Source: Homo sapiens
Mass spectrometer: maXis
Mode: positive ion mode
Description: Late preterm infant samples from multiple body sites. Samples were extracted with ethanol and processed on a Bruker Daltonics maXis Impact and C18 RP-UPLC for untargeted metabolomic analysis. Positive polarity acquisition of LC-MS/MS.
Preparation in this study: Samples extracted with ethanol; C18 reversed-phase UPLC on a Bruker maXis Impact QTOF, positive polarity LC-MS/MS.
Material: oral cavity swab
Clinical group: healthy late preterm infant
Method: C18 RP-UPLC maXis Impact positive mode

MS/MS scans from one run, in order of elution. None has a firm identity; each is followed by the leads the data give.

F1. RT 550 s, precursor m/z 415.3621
95.087 14 C7H11+
107.089 7
109.103 6 C8H13+
123.118 7 C9H15+
133.105 6
135.118 8 C10H15+
147.118 8 C11H15+
149.134 6 C11H17+
157.102 7 C12H13+
159.118 13 C12H15+
161.099 6
163.116 6
175.115 18
253.197 6
379.339 13 C28H43+
397.353 19
398.360 7
415.362 100 C28H47O2+ precursor
Annotation?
C28H47O2+; most likely C28H46O2 as [M+H]+. No structure assigned. This scan alone may not settle the call.
Possible structures for C28H46O2 [M+H]+ (probability): CC(C)C(C)CCC(C)C1CCC2C3C(C=O)=C4CC(O)CCC4(C)C3CCC12C: 7%; 7-Ketocampesterol, CC(C)C(C)CCC(C)C1CCC2C3C(=O)C=C4CC(O)CCC4(C)C3CCC12C: 4%; CCC(CCCC1CCC2C3C(=O)C=C4CC(O)CCC4(C)C3CCC12C)C(C)C: 3%; CC(CCCC(C)(C)C)C1CCC2C3C(=O)C=C4CC(O)CCC4(C)C3CCC12C: 3%; none of these: 83%

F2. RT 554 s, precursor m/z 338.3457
69.072 41 C5H9+
81.072 44
83.087 100 C6H11+
93.071 38 C7H9+
95.087 46 C7H11+
97.103 69 C7H13+
100.077 57 C5H10NO+
107.086 44 C8H11+
109.101 37 C8H13+
111.083 37 C7H11O+
114.092 54 C6H12NO+
121.102 54 C9H13+
125.098 35 C8H13O+
135.118 68 C10H15+
149.134 54 C11H17+
303.307 36 C22H39+
321.316 33 C22H41O+
338.345 72 C22H44NO+ precursor
What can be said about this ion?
C22H44NO+; most likely C22H43NO as [M+H]+. No structure assigned. Likely class: Fatty Acyls.

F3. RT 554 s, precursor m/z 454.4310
85.103 5 C6H13+
93.071 7 C7H9+
121.102 11 C9H13+
133.101 5 C10H13+
138.129 59 C9H16N+
139.132 5
149.061 8
166.124 40 C10H16NO+
184.134 67 C10H18NO2+
185.140 11
268.303 20 C18H38N+
269.305 8
270.319 100 C18H40N+
271.322 21
408.426 24 C27H54NO+
409.429 9
436.420 22 C28H54NO2+
437.419 3
Best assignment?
[M+H]+ of C28H55NO3; a weak lead is 10-(octadecylamino)-10-oxodecanoic acid, CCCCCCCCCCCCCCCCCCNC(=O)CCCCCCCCC(=O)O or something close to it. Likely class: Fatty Acyls. This scan alone may not settle the call.
Possible structures for C28H55NO3 [M+H]+ (probability): 10-(octadecylamino)-10-oxodecanoic acid, CCCCCCCCCCCCCCCCCCNC(=O)CCCCCCCCC(=O)O: 55%; none of these: 45%

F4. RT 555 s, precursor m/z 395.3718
81.072 25 C6H9+
95.087 23 C7H11+
105.071 27 C8H9+
107.087 23 C8H11+
109.103 17 C8H13+
117.071 20 C9H9+
119.086 19 C9H11+
131.088 25 C10H11+
133.102 50 C10H13+
145.103 92 C11H13+
147.118 54 C11H15+
157.103 30 C12H13+
159.118 100 C12H15+
161.134 23 C12H17+
173.134 28 C13H17+
199.150 27 C15H19+
213.166 17 C16H21+
395.372 68 C29H47+ precursor
What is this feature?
Tentative composition C29H47+. Likely class: Steroids and steroid derivatives. This scan alone may not settle the call.
Possible structures (probability): Ikshusterol, CCC(CCC(C)C1CCC2C3C(O)C=C4CC(O)CCC4(C)C3CCC12C)C(C)C as [M+H-2H2O]+: 15%; Stigmast-4-ene-3,6-diol, CCC(CCC(C)C1CCC2C3CC(O)C4=CC(O)CCC4(C)C3CCC12C)C(C)C as [M+H-2H2O]+: 4%; CCC(CCC(C)C1CCC2C3C=CC4=CC=CCC4(C)C3CCC12C)C(C)C as [M+H]+: 3%; none of these: 78%

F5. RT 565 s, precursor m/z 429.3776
95.087 11 C7H11+
109.104 4
123.118 5 C9H15+
135.118 6 C10H15+
145.103 7 C11H13+
147.118 6 C11H15+
149.099 6
157.102 9 C12H13+
159.119 8
161.099 5
175.113 17 C12H15O+
177.130 5
253.197 6
271.208 5 C19H27O+
393.355 10 C29H45+
411.368 29 C29H47O+
412.370 9
429.377 100 C29H49O2+ precursor
Identity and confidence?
[M+H]+ of C29H48O2; a weak lead is CCC(CCC(C)C1CCC2C3C(=O)C=C4CC(O)CCC4(C)C3CCC12C)C(C)C or something close to it. Likely class: Steroids and steroid derivatives.
Possible structures for C29H48O2 [M+H]+ (probability): CCC(CCC(C)C1CCC2C3C(=O)C=C4CC(O)CCC4(C)C3CCC12C)C(C)C: 24%; 6alpha-hydroxystigmast-4-en-3-one, CCC(CCC(C)C1CCC2C3CC(O)C4=CC(=O)CCC4(C)C3CCC12C)C(C)C: 10%; CCC(CCC(C)C1CCC2C3C(C=O)=C4CC(O)CCC4(C)C3CCC12C)C(C)C: 5%; none of these: 61%

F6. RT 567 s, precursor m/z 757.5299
117.092 5 C6H13O2+
157.106 3
157.122 2 C9H17O2+
175.135 4
184.076 3
186.126 3
233.176 2
389.253 4
447.298 4
505.339 4
506.342 2
563.383 3
621.424 3
622.425 2
679.469 3
737.510 3
755.569 2
757.529 100 C42H75N2NaO6P+ precursor
Best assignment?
Tentative composition C42H75N2NaO6P+. This ion alone may not settle the call.

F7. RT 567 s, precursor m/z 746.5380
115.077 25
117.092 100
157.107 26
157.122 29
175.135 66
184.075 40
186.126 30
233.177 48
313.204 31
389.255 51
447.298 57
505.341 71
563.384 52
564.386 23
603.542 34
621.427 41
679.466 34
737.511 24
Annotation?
Small ions: 115.077 C6H11O2+. Ranked ion formulas (unconfirmed): C40H76NO11+, score 0.09. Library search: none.

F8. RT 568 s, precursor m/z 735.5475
87.045 47 C4H7O2+
99.082 45 C6H11O+
101.098 20 C6H13O+
108.087 100
115.077 37 C6H11O2+
117.092 96 C6H13O2+
118.096 11
137.108 62
157.124 35 C9H17O2+
166.129 18
175.135 72
184.074 43 C5H15NO4P+
233.178 40
282.277 14 C18H36NO+
309.225 12
554.519 19
572.527 11
733.502 18
What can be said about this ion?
Tentative composition C42H76N2O6P+. This scan alone may not settle the call.

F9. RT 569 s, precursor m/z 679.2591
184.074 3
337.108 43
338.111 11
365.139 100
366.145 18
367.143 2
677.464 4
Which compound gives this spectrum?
Ranked ion formulas (unconfirmed): C33H43O15+, score 0.45; C31H44NaO15+, score 0.10. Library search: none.

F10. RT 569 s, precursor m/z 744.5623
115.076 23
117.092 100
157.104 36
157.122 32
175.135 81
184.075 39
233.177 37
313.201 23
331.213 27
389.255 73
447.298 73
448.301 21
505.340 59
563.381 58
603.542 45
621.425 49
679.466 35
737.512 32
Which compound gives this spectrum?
Tentative composition C41H79NO8P+. This scan alone may not settle the call.

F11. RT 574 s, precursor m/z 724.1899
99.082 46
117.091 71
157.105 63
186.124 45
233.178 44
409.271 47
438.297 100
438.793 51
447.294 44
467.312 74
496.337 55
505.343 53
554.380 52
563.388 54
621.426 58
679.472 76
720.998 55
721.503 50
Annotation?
Small ions: 99.082 C6H11O+. Formula: undetermined. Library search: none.

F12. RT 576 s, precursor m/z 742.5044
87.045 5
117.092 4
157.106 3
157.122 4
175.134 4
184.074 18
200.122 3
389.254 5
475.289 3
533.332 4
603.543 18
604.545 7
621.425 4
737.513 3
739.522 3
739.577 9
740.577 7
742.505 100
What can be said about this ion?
Small ions: 87.045 C4H7O2+. Formula: undetermined. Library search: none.

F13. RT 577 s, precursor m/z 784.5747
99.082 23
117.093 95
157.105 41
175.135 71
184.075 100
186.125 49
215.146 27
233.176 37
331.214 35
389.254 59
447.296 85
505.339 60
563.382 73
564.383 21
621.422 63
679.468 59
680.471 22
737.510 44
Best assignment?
Small ions: 117.093 C6H13O2+. Formula: undetermined. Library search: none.

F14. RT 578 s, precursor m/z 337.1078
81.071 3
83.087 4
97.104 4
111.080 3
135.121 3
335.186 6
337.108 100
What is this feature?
Tentative composition C18H18NaO5+. This scan alone may not settle the call.

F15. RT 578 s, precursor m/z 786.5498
117.092 4 C6H13O2+
157.105 2
157.122 2 C9H17O2+
175.134 4 C9H19O3+
184.075 5
186.126 4 C11H17NNa+
233.175 3 C12H25O4+
313.200 2
331.214 2
389.256 5
447.295 6
505.339 6
563.380 5
564.383 2
621.423 5
679.469 4
737.510 3
786.550 100 C44H78NNaO7P+ precursor
Best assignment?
Tentative composition C44H78NNaO7P+. This ion alone may not settle the call.
